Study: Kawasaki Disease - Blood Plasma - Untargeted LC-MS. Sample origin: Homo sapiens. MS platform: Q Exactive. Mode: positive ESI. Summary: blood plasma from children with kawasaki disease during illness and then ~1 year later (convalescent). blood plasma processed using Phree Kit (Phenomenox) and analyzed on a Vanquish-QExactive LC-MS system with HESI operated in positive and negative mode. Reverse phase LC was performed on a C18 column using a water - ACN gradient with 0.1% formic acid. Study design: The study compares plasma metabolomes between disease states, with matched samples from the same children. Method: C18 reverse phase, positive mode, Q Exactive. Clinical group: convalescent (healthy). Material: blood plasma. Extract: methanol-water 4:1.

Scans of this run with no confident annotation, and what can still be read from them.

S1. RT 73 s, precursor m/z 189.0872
102.0552 : 100 <C4H8NO2+ (C3H5NO2 lost)>
56.0501 : 19 <C3H6N+>
189.0879 : 17 <precursor>
58.0658 : 10 <C3H8N+>
147.0640 : 9
70.0655 : 6 <C4H8N+>
143.0818 : 6 <C6H11N2O2+ (CH2O2 lost)>
Assignment: Tentatively 2-[3-(carboxymethyl)imidazolidin-1-yl]acetic acid, O=C(O)CN1CCN(CC(=O)O)C1 (C7H12N2O4, [M+H]+).
Candidates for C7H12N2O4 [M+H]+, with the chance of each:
  2-[3-(carboxymethyl)imidazolidin-1-yl]acetic acid, O=C(O)CN1CCN(CC(=O)O)C1: 63%
  not listed: 37%

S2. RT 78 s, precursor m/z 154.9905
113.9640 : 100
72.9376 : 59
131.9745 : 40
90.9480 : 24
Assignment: Reads as inorganic or metal-containing ion.

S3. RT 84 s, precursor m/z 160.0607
132.0658 : 100 <C5H10NO3+ (CO lost)>
113.9640 : 77
86.0604 : 44 <C4H8NO+ (C2H2O3 lost)>
114.0552 : 32 <C5H8NO2+ (CH2O2 lost)>
131.9743 : 31
88.0397 : 25 <C3H6NO2+ (C3H4O2 lost)>
74.0605 : 24 <C3H8NO+ (C3H2O3 lost)>
160.0608 : 20 <precursor>
72.9376 : 17
60.0450 : 16 <C2H6NO+>
102.0552 : 12 <C4H8NO2+ (C2H2O2 lost)>
56.0500 : 11 <C3H6N+>
90.9477 : 10
56.9427 : 8
Assignment: Ion formula probably C6H10NO4+. May be an in-source fragment.

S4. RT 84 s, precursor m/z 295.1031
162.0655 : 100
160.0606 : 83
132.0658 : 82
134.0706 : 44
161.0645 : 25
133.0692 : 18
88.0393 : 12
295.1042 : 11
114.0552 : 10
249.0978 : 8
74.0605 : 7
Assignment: Low-mass fragments fit 132.0658 C5H10NO3+, 114.0552 C5H8NO2+, 88.0393 C3H6NO2+, 74.0605 C3H8NO+.

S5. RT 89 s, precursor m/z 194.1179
194.1179 : 100 <precursor>
135.0443 : 54 <C8H7O2+ (C3H9N lost)>
58.0657 : 14 <C3H8N+>
188.9251 : 11
174.0125 : 10
138.0200 : 4
170.9138 : 4
107.0490 : 3 <C7H7O+ (C4H9NO lost)>
Assignment: Ion C11H16NO2+, likely [M]+ of C11H16NO2; structure open.
Candidates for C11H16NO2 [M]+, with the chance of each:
  (4-carboxyphenyl)methyl-trimethylazanium, C[N+](C)(C)Cc1ccc(C(=O)O)cc1: 48%
  (3-carboxyphenyl)methyl-trimethylazanium, C[N+](C)(C)Cc1cccc(C(=O)O)c1: 3%
  not listed: 49%

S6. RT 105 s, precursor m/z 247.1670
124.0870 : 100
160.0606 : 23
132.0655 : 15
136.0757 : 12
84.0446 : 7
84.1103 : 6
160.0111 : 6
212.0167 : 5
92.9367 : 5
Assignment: The ion at 124.0870 would be the monomer if this is a proton-bound dimer. Low-mass fragments fit 132.0655 C5H10NO3+, 124.0870 C6H10N3+, 84.0446 C4H6NO+.

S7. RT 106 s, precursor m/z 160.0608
132.0656 : 100 <C5H10NO3+ (CO lost)>
113.9639 : 68
86.0603 : 53 <C4H8NO+ (C2H2O3 lost)>
131.9744 : 36
114.0552 : 34 <C5H8NO2+ (CH2O2 lost)>
88.0396 : 27 <C3H6NO2+ (C3H4O2 lost)>
74.0604 : 23 <C3H8NO+ (C3H2O3 lost)>
114.1283 : 21
160.0609 : 18 <precursor>
72.9375 : 17
102.0553 : 15 <C4H8NO2+ (C2H2O2 lost)>
60.0450 : 15 <C2H6NO+>
90.9480 : 10
56.0500 : 10 <C3H6N+>
Assignment: Ion formula probably C6H10NO4+.
Candidates, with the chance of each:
  N-(2-hydroxyethyl)iminodiacetic acid, O=C(O)CN(CCO)CC(=O)O as [M+H-H2O]+: 30%
  2-(2-oxomorpholin-4-yl)acetic acid, O=C(O)CN1CCOC(=O)C1 as [M+H]+: 4%
  not listed: 66%

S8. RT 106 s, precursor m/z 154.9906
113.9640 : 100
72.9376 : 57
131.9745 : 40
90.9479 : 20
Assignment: Reads as inorganic or metal-containing ion.
